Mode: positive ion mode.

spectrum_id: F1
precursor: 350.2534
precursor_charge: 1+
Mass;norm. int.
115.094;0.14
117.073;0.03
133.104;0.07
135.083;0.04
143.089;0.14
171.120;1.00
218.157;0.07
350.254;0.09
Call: Formula candidates: C21H36NOS+, score 0.43. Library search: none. RT 8.0 min.

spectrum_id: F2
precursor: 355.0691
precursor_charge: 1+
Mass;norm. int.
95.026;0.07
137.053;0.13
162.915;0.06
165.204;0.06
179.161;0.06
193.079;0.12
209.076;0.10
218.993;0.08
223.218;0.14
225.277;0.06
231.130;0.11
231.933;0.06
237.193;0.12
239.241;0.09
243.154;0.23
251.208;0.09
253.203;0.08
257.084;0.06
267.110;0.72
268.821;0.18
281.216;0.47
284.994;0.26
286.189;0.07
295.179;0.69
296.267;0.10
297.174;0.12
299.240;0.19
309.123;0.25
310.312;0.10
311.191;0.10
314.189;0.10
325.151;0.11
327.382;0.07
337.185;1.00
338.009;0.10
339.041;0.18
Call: Likely siloxane background ion. A better scan would help confirm this. RT 8.0 min.

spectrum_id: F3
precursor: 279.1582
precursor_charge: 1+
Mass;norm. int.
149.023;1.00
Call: Likely formula C16H22O4 ([M+H]+, ion C16H23O4+). Class: Benzene and substituted derivatives. RT 8.3 min.
Peak assignments: m/z 149.023 C8H5O3+
Chance of each structure for C16H22O4 [M+H]+: Dibutyl phthalate, CCCCOC(=O)c1ccccc1C(=O)OCCCC 23% | Diisobutyl phthalate, CC(C)COC(=O)c1ccccc1C(=O)OCC(C)C 5% | Octyl hydrogen phthalate, CCCCCCCCOC(=O)c1ccccc1C(=O)O 5% | not listed 67%

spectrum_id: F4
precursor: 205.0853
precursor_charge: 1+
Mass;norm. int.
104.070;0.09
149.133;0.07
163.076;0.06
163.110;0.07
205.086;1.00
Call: Best ion formula, uncertain: C12H13O3+. A better scan would help confirm this. RT 8.4 min.

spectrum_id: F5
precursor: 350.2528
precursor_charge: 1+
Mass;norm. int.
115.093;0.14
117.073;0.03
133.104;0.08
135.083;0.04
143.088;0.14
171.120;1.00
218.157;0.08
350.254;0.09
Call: Formula candidates: C21H36NOS+, score 0.62. If right, neutral C21H35NOS, [M+H]+. If C21H36NOS+: assigned ions: 218.157 C11H24NOS+, 171.120 C10H19S+, 143.088 C8H15S+, 133.104 C7H17S+. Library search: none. RT 8.4 min.

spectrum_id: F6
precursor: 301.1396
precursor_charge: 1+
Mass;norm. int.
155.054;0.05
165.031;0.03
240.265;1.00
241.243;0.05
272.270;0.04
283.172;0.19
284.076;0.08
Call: Best ion formula, uncertain: C16H22NaO4+. Another ion of the same compound would help confirm this. RT 8.5 min.

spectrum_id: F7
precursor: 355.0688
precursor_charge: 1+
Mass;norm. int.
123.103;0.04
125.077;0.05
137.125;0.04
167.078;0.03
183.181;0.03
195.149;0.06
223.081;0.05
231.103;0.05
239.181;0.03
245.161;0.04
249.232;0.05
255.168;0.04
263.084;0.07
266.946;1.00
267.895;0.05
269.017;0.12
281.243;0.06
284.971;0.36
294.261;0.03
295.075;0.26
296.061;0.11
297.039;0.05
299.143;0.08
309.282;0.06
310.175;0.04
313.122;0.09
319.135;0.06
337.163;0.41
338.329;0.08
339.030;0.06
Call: Likely siloxane background ion. A better scan would help confirm this. RT 8.8 min.

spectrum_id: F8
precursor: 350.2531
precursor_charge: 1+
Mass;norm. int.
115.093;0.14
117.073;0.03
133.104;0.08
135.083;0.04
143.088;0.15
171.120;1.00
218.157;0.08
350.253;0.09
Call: Formula candidates: C21H36NOS+, score 0.60. If right, neutral C21H35NOS, [M+H]+. If C21H36NOS+: fragment formulas: 218.157 C11H24NOS+, 171.120 C10H19S+, 143.088 C8H15S+, 135.083 C6H15OS+, 133.104 C7H17S+. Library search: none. RT 8.9 min.

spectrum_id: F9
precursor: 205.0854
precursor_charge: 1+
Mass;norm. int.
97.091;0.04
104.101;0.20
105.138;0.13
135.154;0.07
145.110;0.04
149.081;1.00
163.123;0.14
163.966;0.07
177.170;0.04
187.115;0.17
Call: Best ion formula, uncertain: C12H13O3+. A better scan would help confirm this. Much of the strong signal is not assigned to this ion. RT 9.0 min.

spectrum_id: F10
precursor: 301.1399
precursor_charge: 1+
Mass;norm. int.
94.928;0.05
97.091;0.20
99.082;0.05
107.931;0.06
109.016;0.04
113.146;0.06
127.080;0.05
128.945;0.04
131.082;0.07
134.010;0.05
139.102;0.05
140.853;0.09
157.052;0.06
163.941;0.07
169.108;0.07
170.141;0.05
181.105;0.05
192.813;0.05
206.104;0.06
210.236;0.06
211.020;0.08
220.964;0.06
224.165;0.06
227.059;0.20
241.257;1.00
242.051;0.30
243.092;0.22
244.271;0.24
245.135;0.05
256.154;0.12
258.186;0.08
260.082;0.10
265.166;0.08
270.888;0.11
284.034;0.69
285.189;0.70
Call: Best ion formula, uncertain: C16H22NaO4+. Another ion of the same compound would help confirm this. RT 9.0 min.

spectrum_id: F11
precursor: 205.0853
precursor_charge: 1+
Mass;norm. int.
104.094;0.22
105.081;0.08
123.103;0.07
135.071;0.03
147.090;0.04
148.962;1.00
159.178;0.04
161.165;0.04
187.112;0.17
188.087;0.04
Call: The ion is C12H13O3+. A better scan would help confirm this. Much of the strong signal is not assigned to this ion. RT 9.6 min.

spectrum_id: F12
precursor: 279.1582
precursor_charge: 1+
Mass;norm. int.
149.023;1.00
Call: Likely formula C16H22O4 ([M+H]+, ion C16H23O4+). Class: Benzene and substituted derivatives. RT 9.7 min.
Peak assignments: m/z 149.023 C8H5O3+
Chance of each structure for C16H22O4 [M+H]+: Diisobutyl phthalate, CC(C)COC(=O)c1ccccc1C(=O)OCC(C)C 30% | Dibutyl phthalate, CCCCOC(=O)c1ccccc1C(=O)OCCCC 4% | Octyl hydrogen phthalate, CCCCCCCCOC(=O)c1ccccc1C(=O)O 4% | not listed 62%

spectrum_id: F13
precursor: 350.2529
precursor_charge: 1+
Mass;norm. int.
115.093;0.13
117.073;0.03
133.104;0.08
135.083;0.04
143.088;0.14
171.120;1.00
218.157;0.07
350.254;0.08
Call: Formula candidates: C21H36NOS+, score 0.61. If right, neutral C21H35NOS, [M+H]+. If C21H36NOS+: main product ions: 218.157 C11H24NOS+, 171.120 C10H19S+, 143.088 C8H15S+, 133.104 C7H17S+. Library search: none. RT 9.8 min.

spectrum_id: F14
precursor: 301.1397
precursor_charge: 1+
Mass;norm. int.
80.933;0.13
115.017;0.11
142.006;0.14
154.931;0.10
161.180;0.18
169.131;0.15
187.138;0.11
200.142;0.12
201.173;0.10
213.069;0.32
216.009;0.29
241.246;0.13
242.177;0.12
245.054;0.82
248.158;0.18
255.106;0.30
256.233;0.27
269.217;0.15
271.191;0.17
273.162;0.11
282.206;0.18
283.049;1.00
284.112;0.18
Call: Best ion formula, uncertain: C16H22NaO4+. Another ion of the same compound would help confirm this. RT 10.0 min.

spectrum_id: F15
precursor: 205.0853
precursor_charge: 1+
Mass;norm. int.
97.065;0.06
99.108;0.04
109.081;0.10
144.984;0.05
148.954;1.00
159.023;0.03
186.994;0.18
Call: Best ion formula, uncertain: C12H13O3+. A better scan would help confirm this. Much of the strong signal is not assigned to this ion. RT 10.2 min.

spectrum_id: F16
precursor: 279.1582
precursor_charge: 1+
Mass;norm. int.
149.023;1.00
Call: Likely formula C16H22O4 ([M+H]+, ion C16H23O4+). Class: Benzene and substituted derivatives. RT 10.7 min.
Peak assignments: m/z 149.023 C8H5O3+
Chance of each structure for C16H22O4 [M+H]+: Diisobutyl phthalate, CC(C)COC(=O)c1ccccc1C(=O)OCC(C)C 27% | Dibutyl phthalate, CCCCOC(=O)c1ccccc1C(=O)OCCCC 4% | Octyl hydrogen phthalate, CCCCCCCCOC(=O)c1ccccc1C(=O)O 4% | not listed 65%

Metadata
MS platform: LTQ Velos ETD
Run type: blank
Method: LC-MS/MS lipidomics, positive mode
Dataset: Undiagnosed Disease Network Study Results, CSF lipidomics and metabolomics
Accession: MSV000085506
